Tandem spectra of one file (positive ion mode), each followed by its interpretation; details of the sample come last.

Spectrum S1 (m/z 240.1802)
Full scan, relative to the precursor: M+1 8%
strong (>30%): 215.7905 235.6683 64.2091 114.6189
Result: Ion formula probably C10H26NO5+. This scan alone may not settle the call. Some main peaks are unassigned, so the spectrum may be mixed. RT = 89 s CE 50.

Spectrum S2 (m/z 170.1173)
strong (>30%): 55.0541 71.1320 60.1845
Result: The ion is C9H16NO2+. This scan alone may not settle the call. Confidence 0.96. RT = 89 s CE 50.
Peak formulas, by exact mass: 55.0541 C4H7+

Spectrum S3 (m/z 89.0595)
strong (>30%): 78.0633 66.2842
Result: The ion is C4H9O2+. This scan alone may not settle the call. Some main peaks are unassigned, so the spectrum may be mixed. RT = 88 s CE 50.

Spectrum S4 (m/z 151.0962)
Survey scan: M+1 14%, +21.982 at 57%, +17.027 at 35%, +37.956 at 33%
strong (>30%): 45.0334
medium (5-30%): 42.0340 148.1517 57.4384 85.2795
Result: Likely formula C6H14O4 ([M+H]+, ion C6H15O4+). Confidence 0.83. RT = 89 s CE 50.
Peak formulas, by exact mass: 45.0334 C2H5O+
Candidates for C6H14O4 [M+H]+, with the chance of each: Triethylene glycol, OCCOCCOCCO 35%; 2,4-dimethoxybutane-1,3-diol, COCC(O)C(CO)OC 4%; not listed 61%

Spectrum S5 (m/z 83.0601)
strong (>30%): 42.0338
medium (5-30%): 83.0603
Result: The ion is C4H7N2+. This scan alone may not settle the call. Confidence 0.96. RT = 87 s CE 50.
Peak formulas, by exact mass: 83.0603 C4H7N2+ (precursor); 42.0338 C2H4N+ (loss of C2H3N)

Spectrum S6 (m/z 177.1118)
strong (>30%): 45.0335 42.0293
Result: Likely formula C8H16O4 ([M+H]+, ion C8H17O4+). This scan alone may not settle the call. Confidence 0.77. RT = 88 s CE 50.
Peak formulas, by exact mass: 45.0335 C2H5O+
Candidates for C8H16O4 [M+H]+, with the chance of each: Metaldehyde, CC1OC(C)OC(C)OC(C)O1 12%; not listed 88%

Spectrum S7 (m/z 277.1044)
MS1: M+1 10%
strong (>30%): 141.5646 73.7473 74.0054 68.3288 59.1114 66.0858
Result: The ion is C10H22KO6+. This ion alone may not settle the call. Some main peaks are unassigned, so the spectrum may be mixed. RT = 86 s CE 50.

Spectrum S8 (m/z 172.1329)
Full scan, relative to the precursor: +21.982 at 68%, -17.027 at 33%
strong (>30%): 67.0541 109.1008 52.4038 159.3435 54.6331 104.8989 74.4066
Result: The ion is C9H18NO2+. Some main peaks are unassigned, so the spectrum may be mixed. RT = 87 s CE 50.

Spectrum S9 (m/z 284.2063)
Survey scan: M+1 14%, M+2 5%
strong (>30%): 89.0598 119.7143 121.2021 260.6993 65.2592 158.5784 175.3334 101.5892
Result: The ion is C12H30NO6+. This scan alone may not settle the call. Some main peaks are unassigned, so the spectrum may be mixed. RT = 89 s CE 50.

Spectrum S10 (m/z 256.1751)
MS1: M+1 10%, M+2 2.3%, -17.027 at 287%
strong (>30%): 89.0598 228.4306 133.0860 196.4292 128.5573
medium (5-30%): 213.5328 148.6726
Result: Ion formula probably C10H26NO6+. RT = 86 s CE 50.

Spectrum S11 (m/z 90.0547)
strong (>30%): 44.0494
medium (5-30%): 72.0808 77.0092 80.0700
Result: Likely formula C3H7NO2 ([M+H]+, ion C3H8NO2+). Confidence 0.85. RT = 88 s CE 50.
Peak formulas, by exact mass: 44.0494 C2H6N+ (loss of CH2O2)
Candidates for C3H7NO2 [M+H]+, with the chance of each: Sarcosine, CNCC(=O)O 34%; beta-Alanine, NCCC(=O)O 3%; not listed 63%

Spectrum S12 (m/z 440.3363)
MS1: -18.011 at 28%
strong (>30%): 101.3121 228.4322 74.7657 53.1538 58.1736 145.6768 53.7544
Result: The ion is C25H46NO5+. This scan alone may not settle the call. Some main peaks are unassigned, so the spectrum may be mixed. RT = 86 s CE 50.

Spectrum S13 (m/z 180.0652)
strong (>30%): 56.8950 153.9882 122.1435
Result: Ion formula probably C9H10NO3+. Some main peaks are unassigned, so the spectrum may be mixed. RT = 86 s CE 50.

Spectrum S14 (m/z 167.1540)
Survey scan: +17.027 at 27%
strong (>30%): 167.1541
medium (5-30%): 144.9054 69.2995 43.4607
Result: The ion is C10H19N2+. This scan alone may not settle the call. RT = 86 s CE 50.

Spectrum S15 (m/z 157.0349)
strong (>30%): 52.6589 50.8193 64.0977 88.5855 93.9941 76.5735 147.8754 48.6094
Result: The ion is C4H13O2S2+. This scan alone may not settle the call. Some main peaks are unassigned, so the spectrum may be mixed. RT = 89 s CE 50.

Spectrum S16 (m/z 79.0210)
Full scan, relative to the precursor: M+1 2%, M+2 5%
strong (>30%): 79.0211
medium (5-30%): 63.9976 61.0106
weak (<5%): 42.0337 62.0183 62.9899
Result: Likely Dimethyl sulfoxide, C[S+](C)[O-] (C2H6OS, [M+H]+). Confidence 0.89. RT = 88 s CE 50.
Peak formulas, by exact mass: 79.0211 C2H7OS+ (precursor); 62.9899 CH3OS+ (loss of CH4); 61.0106 C2H5S+ (loss of H2O)
Candidates for C2H6OS [M+H]+, with the chance of each: Dimethyl sulfoxide, C[S+](C)[O-] 89%; not listed 11%

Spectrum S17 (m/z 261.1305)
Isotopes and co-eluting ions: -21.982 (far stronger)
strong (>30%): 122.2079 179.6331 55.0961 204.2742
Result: The ion is C10H22NaO6+. This ion alone may not settle the call. Some main peaks are unassigned, so the spectrum may be mixed. RT = 86 s CE 50.

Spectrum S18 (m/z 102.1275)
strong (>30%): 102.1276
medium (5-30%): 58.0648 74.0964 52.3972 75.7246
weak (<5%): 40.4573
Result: Likely formula C6H15N ([M+H]+, ion C6H16N+). Likely class: Organonitrogen compounds. This scan alone may not settle the call. Confidence 0.78. RT = 88 s CE 50.
Peak formulas, by exact mass: 102.1276 C6H16N+ (precursor); 74.0964 C4H12N+ (loss of C2H4); 58.0648 C3H8N+ (loss of C3H8)
Candidates for C6H15N [M+H]+, with the chance of each: Triethylamine, CCN(CC)CC 37%; hexylamine, CCCCCCN 18%; 1,3-Dimethylbutylamine, CC(C)CC(C)N 3%; not listed 42%

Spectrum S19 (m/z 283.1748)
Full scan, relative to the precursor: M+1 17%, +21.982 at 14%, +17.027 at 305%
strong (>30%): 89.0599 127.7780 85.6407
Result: Likely formula C12H26O7 ([M+H]+, ion C12H27O7+). This scan alone may not settle the call. Confidence 0.78. RT = 86 s CE 50.
Peak formulas, by exact mass: 89.0599 C4H9O2+
Candidates for C12H26O7 [M+H]+, with the chance of each: Hexaethylene glycol, OCCOCCOCCOCCOCCOCCO 43%; not listed 57%

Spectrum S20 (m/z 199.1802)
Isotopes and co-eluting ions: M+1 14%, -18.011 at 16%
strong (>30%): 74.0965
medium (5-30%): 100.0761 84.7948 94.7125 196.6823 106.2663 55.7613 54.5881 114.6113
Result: Likely formula C11H22N2O ([M+H]+, ion C11H23N2O+). Some main peaks are unassigned, so the spectrum may be mixed. RT = 88 s CE 50.

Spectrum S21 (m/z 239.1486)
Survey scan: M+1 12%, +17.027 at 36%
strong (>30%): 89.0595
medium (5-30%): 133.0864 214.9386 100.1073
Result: Likely pentaethylene glycol, OCCOCCOCCOCCOCCO or a close isomer (C10H22O6, [M+H]+). Likely class: Organooxygen compounds. Confidence 0.82. RT = 89 s CE 50.
Peak formulas, by exact mass: 133.0864 C6H13O3+; 89.0595 C4H9O2+
Candidates for C10H22O6 [M+H]+, with the chance of each: pentaethylene glycol, OCCOCCOCCOCCOCCO 29%; not listed 71%

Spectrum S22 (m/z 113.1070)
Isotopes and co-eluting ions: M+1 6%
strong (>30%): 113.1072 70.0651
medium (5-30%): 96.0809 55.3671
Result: Likely formula C6H12N2 ([M+H]+, ion C6H13N2+). Confidence 0.95. RT = 87 s CE 50.
Peak formulas, by exact mass: 113.1072 C6H13N2+ (precursor); 96.0809 C6H10N+ (loss of NH3); 70.0651 C4H8N+ (loss of C2H5N)

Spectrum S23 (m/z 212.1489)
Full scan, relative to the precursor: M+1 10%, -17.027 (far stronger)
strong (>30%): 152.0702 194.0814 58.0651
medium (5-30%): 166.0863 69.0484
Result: Ion formula probably C8H22NO5+. This scan alone may not settle the call. Some main peaks are unassigned, so the spectrum may be mixed. RT = 87 s CE 50.

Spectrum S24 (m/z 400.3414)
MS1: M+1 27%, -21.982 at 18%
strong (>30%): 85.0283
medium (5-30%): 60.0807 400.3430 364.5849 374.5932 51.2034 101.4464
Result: The ion is C23H46NO4+. Likely class: Fatty Acyls. Confidence 0.99. RT = 88 s CE 50.
Peak formulas, by exact mass: 400.3430 C23H46NO4+ (precursor); 85.0283 C4H5O2+; 60.0807 C3H10N+

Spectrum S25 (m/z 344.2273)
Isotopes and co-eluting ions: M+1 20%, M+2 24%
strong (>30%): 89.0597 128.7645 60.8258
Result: Best structure, with high confidence: heptaethylene glycol, OCCOCCOCCOCCOCCOCCOCCO (C14H30O8, [M+NH4]+). Likely class: Organooxygen compounds. This scan alone may not settle the call. Confidence 0.90. RT = 89 s CE 50.
Peak formulas, by exact mass: 89.0597 C4H9O2+ (*CCOCCO)
Candidates for C14H30O8 [M+NH4]+, with the chance of each: heptaethylene glycol, OCCOCCOCCOCCOCCOCCOCCO 90%; not listed 10%

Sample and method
Source: Homo sapiens (uninfected)
Mass spectrometer: Thermo Orbitrap Exploris 240
Sample: time: 12 h; treatment: vehicle (DMSO); health: uninfected; material: red blood cells; chromatography: HILIC; Atlantis Premier BEH Z-HILIC (100 x 2.1mm, 1.7um)
Data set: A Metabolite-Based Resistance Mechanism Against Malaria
